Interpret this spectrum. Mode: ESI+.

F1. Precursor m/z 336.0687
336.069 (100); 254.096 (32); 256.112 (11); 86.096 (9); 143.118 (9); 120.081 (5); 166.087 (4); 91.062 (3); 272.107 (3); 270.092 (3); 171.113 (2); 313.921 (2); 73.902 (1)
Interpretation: Tentative composition C19H14NO3S+. This scan alone may not settle the call. tR 257 s.
Candidates for C19H13NO3S [M+H]+, with the chance of each: 3-benzo[b]quinolizin-5-ium-11-ylbenzenesulfonic acid, O=S(=O)([O-])c1cccc(-c2c3ccccc3c[n+]3ccccc23)c1 (24%); 2-phenanthridin-6-ylbenzenesulfonic acid, O=S(=O)(O)c1ccccc1-c1nc2ccccc2c2ccccc12 (8%); other (68%)
Fragment ions: m/z 254.096 C19H12N+; m/z 256.112 C19H14N+; m/z 270.092 C19H12NO+; m/z 272.107 C19H14NO+; m/z 336.069 C19H14NO3S+ (precursor)

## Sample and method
Source: Mus musculus
Acquired on: Q Exactive
Preparation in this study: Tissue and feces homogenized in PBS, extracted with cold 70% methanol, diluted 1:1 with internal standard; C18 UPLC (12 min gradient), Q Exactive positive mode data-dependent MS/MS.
Extract: 70% methanol
Material: ileum
Title: BAAT knockout mouse metabolome
Tags: Mouse, bile acid, BAAT
